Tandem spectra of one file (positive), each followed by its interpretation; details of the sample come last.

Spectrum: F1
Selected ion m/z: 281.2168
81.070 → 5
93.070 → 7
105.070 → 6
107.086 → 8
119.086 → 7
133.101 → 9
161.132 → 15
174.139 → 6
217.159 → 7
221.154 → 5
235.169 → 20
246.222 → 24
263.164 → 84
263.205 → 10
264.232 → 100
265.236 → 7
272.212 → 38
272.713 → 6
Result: Low-mass fragments fit 81.070 C6H9+. Formula: undetermined. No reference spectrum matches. Observed at 314 s.

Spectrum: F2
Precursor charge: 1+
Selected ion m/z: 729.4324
91.054 → 3 = C7H7+
95.049 → 3
107.086 → 8 = C8H11+
108.081 → 2
124.112 → 72 = C8H14N+
135.081 → 69 = C9H11O+
148.112 → 4 = C10H14N+
150.128 → 34 = C10H16N+
162.128 → 13 = C11H16N+
163.136 → 7
176.144 → 4 = C12H18N+
216.174 → 2
230.191 → 7 = C16H24N+
258.186 → 26 = C17H24NO+
276.196 → 31 = C17H26NO2+
497.339 → 4 = C30H45N2O4+
711.424 → 9 = C40H59N2O9+
729.433 → 100 = C40H61N2O10+ precursor
Result: Best ion formula, uncertain: C40H61N2O10+. Observed at 331 s.

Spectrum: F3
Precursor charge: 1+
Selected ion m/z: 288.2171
95.086 → 7 = C7H11+
97.065 → 10 = C6H9O+
107.086 → 5 = C8H11+
109.101 → 5 = C8H13+
113.096 → 13 = C7H13O+
121.101 → 4
123.080 → 7 = C8H11O+
147.117 → 4
149.096 → 5 = C10H13O+
155.107 → 100 = C9H15O2+
171.117 → 5 = C13H15+
189.128 → 5 = C13H17O+
207.138 → 9 = C13H19O2+
225.149 → 5 = C13H21O3+
235.133 → 9
243.160 → 7 = C13H23O4+
253.144 → 13
271.153 → 5
Result: Composition C15H30NO4+; not identified further. A better scan would help confirm this. Observed at 325 s.

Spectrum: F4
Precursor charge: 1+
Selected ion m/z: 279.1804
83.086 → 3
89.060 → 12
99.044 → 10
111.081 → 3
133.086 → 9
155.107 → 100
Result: Composition C13H27O6+; not identified further. This ion alone may not settle the call. Much of the strong signal is not assigned to this ion. Observed at 338 s.

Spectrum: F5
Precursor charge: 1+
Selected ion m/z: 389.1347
95.086 → 8 = C7H11+
135.081 → 11 = C9H11O+
145.101 → 9 = C11H13+
149.096 → 7 = C10H13O+
241.099 → 10
245.130 → 9
255.114 → 19
273.124 → 8 = C15H17N2O3+
283.108 → 40 = C16H15N2O3+
295.107 → 9 = C17H15N2O3+
311.102 → 31 = C17H15N2O4+
313.118 → 11 = C17H17N2O4+
329.113 → 100 = C17H17N2O5+
354.169 → 8
357.108 → 63 = C18H17N2O6+
371.149 → 11
371.191 → 8
372.145 → 15
Result: Best ion formula, uncertain: C19H21N2O7+. Observed at 312 s.

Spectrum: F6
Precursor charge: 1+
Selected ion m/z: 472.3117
83.086 → 4 = C6H11+
87.044 → 4 = C4H7O2+
89.060 → 44 = C4H9O2+
99.044 → 13 = C5H7O2+
103.039 → 3
104.107 → 5
109.101 → 11 = C8H13+
111.081 → 4
133.086 → 35 = C6H13O3+
155.107 → 100 = C9H15O2+
173.117 → 7 = C9H17O3+
177.112 → 7 = C8H17O4+
229.144 → 72 = C12H21O4+
327.201 → 11 = C14H31O8+
373.189 → 3
437.274 → 6 = C21H41O9+
Result: Best ion formula, uncertain: C21H46NO10+. The call may need more than this one scan. Observed at 335 s.

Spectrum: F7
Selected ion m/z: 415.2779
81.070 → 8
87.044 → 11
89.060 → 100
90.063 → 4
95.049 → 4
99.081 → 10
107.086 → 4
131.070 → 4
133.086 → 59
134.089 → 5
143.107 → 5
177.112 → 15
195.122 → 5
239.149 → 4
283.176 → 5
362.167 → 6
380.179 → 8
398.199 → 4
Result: Low-mass fragments fit 133.086 C6H13O3+, 99.081 C6H11O+, 89.060 C4H9O2+, 87.044 C4H7O2+, 81.070 C6H9+. Formula: undetermined. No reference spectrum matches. Observed at 349 s.

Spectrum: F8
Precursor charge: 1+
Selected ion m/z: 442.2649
83.086 → 4
87.044 → 11 = C4H7O2+
89.060 → 18 = C4H9O2+
99.044 → 13 = C5H7O2+
103.039 → 45 = C4H7O3+
111.081 → 3
131.070 → 6 = C6H11O3+
133.086 → 11 = C6H13O3+
147.065 → 4
155.107 → 100 = C9H15O2+
175.097 → 4 = C8H15O4+
177.112 → 4
297.154 → 10 = C12H25O8+
389.159 → 3
407.169 → 5
Result: Best ion formula, uncertain: C19H40NO10+. Observed at 334 s.

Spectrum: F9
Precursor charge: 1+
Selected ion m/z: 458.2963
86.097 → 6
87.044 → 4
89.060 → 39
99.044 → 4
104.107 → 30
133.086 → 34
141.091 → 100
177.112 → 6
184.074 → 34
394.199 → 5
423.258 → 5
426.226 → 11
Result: Formula candidates: C20H44NO10+ (82% of fragment height). Under C20H44NO10+: assigned ions: 177.112 C8H17O4+, 141.091 C8H13O2+, 133.086 C6H13O3+, 89.060 C4H9O2+. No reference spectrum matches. Observed at 309 s.

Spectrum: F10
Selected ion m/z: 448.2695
91.054 → 14 = C7H7+
93.070 → 15 = C7H9+
95.086 → 19 = C7H11+
105.070 → 15 = C8H9+
110.097 → 24 = C7H12N+
114.092 → 16 = C6H12NO+
131.086 → 21 = C10H11+
145.134 → 17
157.101 → 12 = C12H13+
218.191 → 15 = C15H24N+
292.191 → 100 = C17H26NO3+
349.207 → 12
367.219 → 13
413.161 → 15
413.207 → 13
416.266 → 13
431.166 → 19
448.271 → 67 = C25H38NO6+ precursor
Result: Best ion formula, uncertain: C25H38NO6+. Observed at 346 s.

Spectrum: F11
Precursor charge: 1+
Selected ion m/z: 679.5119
83.086 → 4 = C6H11+
100.112 → 41 = C6H14N+
111.044 → 4 = C6H7O2+
128.071 → 6 = C6H10NO2+
139.087 → 6 = C7H11N2O+
140.071 → 3 = C7H10NO2+
182.154 → 15 = C11H20NO+
209.165 → 41 = C12H21N2O+
210.149 → 47 = C12H20NO2+
226.192 → 8 = C12H24N3O+
227.176 → 4 = C12H23N2O2+
228.160 → 5 = C12H22NO3+
326.280 → 8 = C18H36N3O2+
336.228 → 8 = C18H30N3O3+
435.334 → 6 = C24H43N4O3+
452.360 → 6 = C24H46N5O3+
661.501 → 15 = C36H65N6O5+
679.512 → 100 = C36H67N6O6+ precursor
Result: [M+H]+ of C36H66N6O6; a weak lead is O=C1CCCCC(=O)NCCCCCCNC(=O)CCCCC(=O)NCCCCCCNC(=O)CCCCC(=O)NCCCCCCN1 or something close to it. Class: Lactams. Observed at 315 s.
Chance of each structure for C36H66N6O6 [M+H]+: O=C1CCCCC(=O)NCCCCCCNC(=O)CCCCC(=O)NCCCCCCNC(=O)CCCCC(=O)NCCCCCCN1 (0.35); not listed (0.65)

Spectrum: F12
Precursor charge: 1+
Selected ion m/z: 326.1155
107.049 → 6 = C7H7O+
135.081 → 100 = C9H11O+
215.047 → 47 = C9H12O4P+
217.123 → 4 = C14H17O2+
231.138 → 4
245.118 → 7
245.154 → 6
263.128 → 8
273.113 → 4
273.149 → 8
291.123 → 14
291.159 → 14
308.155 → 3
309.089 → 17 = C15H18O5P+
309.134 → 19
309.170 → 9
Result: [M+NH4]+ of C15H17O5P; best candidate, uncertain: CC(C)(c1ccc(O)cc1)c1ccc(OP(=O)(O)O)cc1. Observed at 330 s.
Chance of each structure for C15H17O5P [M+NH4]+: CC(C)(c1ccc(O)cc1)c1ccc(OP(=O)(O)O)cc1 (0.53); not listed (0.47)

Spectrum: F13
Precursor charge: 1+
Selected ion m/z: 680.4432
81.070 → 10 = C6H9+
87.044 → 18 = C4H7O2+
89.060 → 100 = C4H9O2+
99.081 → 23 = C6H11O+
113.096 → 4
131.071 → 5 = C6H11O3+
133.086 → 76 = C6H13O3+
143.107 → 13 = C8H15O2+
177.112 → 17 = C8H17O4+
187.133 → 8 = C10H19O3+
239.150 → 4
663.414 → 4
Result: [M+NH4]+ of C30H62O15; a weak lead is OCCOCCOCCOCCOCCOCCOCCCCOCCOCCOCCOCCOCCOCCOCCO or something close to it. Class: Organooxygen compounds. Observed at 327 s.
Chance of each structure for C30H62O15 [M+NH4]+: CCOCCOCCOCCOCCOCCOCCOCCOCCOCCOCCOCCOCCOCCOCCO (0.30); OCCOCCOCCOCCOCCOCCOCCCCOCCOCCOCCOCCOCCOCCOCCO (0.17); not listed (0.53)

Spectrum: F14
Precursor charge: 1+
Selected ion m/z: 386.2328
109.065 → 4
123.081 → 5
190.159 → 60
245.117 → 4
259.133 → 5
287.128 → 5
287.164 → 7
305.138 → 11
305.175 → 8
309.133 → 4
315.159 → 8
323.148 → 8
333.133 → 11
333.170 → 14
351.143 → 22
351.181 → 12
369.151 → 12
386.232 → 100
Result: Low-mass fragments fit 123.081 C8H11O+, 109.065 C7H9O+. Formula: undetermined. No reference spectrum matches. Observed at 332 s.

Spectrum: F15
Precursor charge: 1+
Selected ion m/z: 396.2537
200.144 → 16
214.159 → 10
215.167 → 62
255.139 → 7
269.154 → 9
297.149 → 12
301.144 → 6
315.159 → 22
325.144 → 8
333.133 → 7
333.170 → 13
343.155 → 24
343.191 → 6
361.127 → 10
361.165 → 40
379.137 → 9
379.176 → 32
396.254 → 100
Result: Formula: undetermined. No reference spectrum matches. Observed at 341 s.

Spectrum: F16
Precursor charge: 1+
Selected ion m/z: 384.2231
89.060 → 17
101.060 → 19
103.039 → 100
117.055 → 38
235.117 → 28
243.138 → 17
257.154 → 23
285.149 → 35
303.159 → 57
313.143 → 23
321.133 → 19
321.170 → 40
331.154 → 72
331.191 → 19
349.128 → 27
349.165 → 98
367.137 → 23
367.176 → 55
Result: Likely formula C16H30O9 ([M+NH4]+, ion C16H34NO9+). Much of the strong signal is not assigned to this ion. Observed at 349 s.

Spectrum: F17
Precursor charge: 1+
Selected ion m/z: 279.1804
83.086 → 14 = C6H11+
89.060 → 77 = C4H9O2+
99.044 → 11 = C5H7O2+
111.081 → 7 = C7H11O+
129.091 → 5 = C7H13O2+
133.086 → 80 = C6H13O3+
151.097 → 10 = C6H15O4+
155.107 → 100
264.026 → 21
Result: Best ion formula, uncertain: C13H27O6+. Observed at 310 s.

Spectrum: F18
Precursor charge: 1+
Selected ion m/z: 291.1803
79.054 → 18 = C6H7+
85.029 → 24 = C4H5O2+
93.070 → 26 = C7H9+
97.065 → 24 = C6H9O+
101.060 → 20 = C5H9O2+
105.070 → 15 = C8H9+
107.086 → 100 = C8H11+
111.044 → 20 = C6H7O2+
113.060 → 25 = C6H9O2+
121.101 → 50
129.055 → 21 = C6H9O3+
131.086 → 14 = C10H11+
139.112 → 63 = C9H15O+
149.096 → 91 = C10H13O+
159.065 → 28 = C7H11O4+
167.107 → 90
171.065 → 11
241.144 → 13 = C13H21O4+
Result: Likely formula C14H26O6 ([M+H]+, ion C14H27O6+). Observed at 332 s.

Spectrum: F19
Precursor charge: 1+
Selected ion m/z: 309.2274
89.060 → 6 = C4H9O2+
107.086 → 6 = C8H11+
109.065 → 8 = C7H9O+
117.091 → 100 = C6H13O2+
119.086 → 7 = C9H11+
145.101 → 7 = C11H13+
161.096 → 6 = C11H13O+
175.112 → 6
175.133 → 19 = C9H19O3+
203.107 → 6
217.122 → 7
245.116 → 7
245.154 → 7
273.149 → 10
291.125 → 11
291.161 → 12
292.156 → 9
309.225 → 10 = C15H33O6+ precursor
Result: Best ion formula, uncertain: C15H33O6+. Observed at 318 s.
Chance of each structure for C15H32O6 [M+H]+: PPG (5), CC(O)COC(C)COC(C)COC(C)COC(C)CO (0.13); not listed (0.87)

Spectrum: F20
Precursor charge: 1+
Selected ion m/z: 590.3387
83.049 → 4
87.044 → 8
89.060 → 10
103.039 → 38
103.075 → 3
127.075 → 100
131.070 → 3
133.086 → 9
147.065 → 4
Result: Low-mass fragments fit 133.086 C6H13O3+, 127.075 C7H11O2+, 103.039 C4H7O3+, 89.060 C4H9O2+, 87.044 C4H7O2+. Formula candidates: C25H52NO14+ (97% of fragment height). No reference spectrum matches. Observed at 325 s.

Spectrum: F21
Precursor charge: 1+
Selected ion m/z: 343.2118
83.086 → 34 = C6H11+
107.086 → 32 = C8H11+
149.096 → 23 = C10H13O+
159.117 → 24 = C12H15+
165.091 → 34 = C10H13O2+
179.107 → 35 = C11H15O2+
187.112 → 25 = C13H15O+
203.143 → 36
205.123 → 100
217.159 → 24 = C15H21O+
221.154 → 28 = C14H21O2+
233.117 → 70
249.149 → 32 = C15H21O3+
251.128 → 57
261.185 → 36 = C17H25O2+
267.159 → 35 = C15H23O4+
289.180 → 41 = C18H25O3+
307.191 → 44 = C18H27O4+
Result: Best ion formula, uncertain: C18H31O6+. Observed at 333 s.

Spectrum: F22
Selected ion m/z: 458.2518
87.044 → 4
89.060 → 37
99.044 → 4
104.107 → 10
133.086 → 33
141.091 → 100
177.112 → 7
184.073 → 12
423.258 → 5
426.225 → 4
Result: Low-mass fragments fit 141.091 C8H13O2+, 133.086 C6H13O3+, 104.107 C5H14NO+, 89.060 C4H9O2+. Formula candidates: C19H41NO9P+ (95% of fragment height); C24H37NNaO6+ (95% of fragment height). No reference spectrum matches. Observed at 311 s.

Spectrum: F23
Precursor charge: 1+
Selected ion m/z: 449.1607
86.097 → 25 = C5H12N+
114.092 → 90 = C6H12NO+
119.086 → 3
128.062 → 3
128.107 → 7 = C7H14NO+
129.070 → 9 = C10H9+
143.086 → 19 = C11H11+
145.134 → 100 = C7H17N2O+
147.081 → 4 = C10H11O+
161.097 → 3
165.047 → 11 = C10H10Cl+
171.021 → 4
189.091 → 13 = C12H13O2+
405.171 → 60 = C19H31Cl2N2O3+
449.162 → 17 = C20H31Cl2N2O5+ precursor
Result: Best ion formula, uncertain: C20H31Cl2N2O5+. Observed at 347 s.

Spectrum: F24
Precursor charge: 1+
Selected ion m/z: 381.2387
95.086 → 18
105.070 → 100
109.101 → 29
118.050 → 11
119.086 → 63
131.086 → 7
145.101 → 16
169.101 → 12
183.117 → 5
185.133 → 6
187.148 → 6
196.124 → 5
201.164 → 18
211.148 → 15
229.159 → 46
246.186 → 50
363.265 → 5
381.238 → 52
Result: Formula candidates: C20H33N2O5+ (90% of fragment height). Under C20H33N2O5+: fragments: 246.186 C16H24NO+, 229.159 C16H21O+, 201.164 C15H21+, 187.148 C14H19+, 185.133 C14H17+, 183.117 C14H15+, 169.101 C13H13+, 145.101 C11H13+, 131.086 C10H11+, 119.086 C9H11+, 118.050 C4H8NO3+, 109.101 C8H13+, 105.070 C8H9+, 95.086 C7H11+. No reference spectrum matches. Observed at 311 s.

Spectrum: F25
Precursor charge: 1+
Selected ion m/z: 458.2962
87.044 → 3
89.060 → 22 = C4H9O2+
99.044 → 5 = C5H7O2+
115.075 → 4
133.086 → 16 = C6H13O3+
141.091 → 100 = C8H13O2+
177.112 → 5 = C8H17O4+
390.264 → 3
Result: Likely formula C20H40O10 ([M+NH4]+, ion C20H44NO10+). Observed at 331 s.

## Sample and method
Source given for the study: Ocean Environmental Samples
Mass spectrometer: Q Exactive
Method: Q Exactive
Title: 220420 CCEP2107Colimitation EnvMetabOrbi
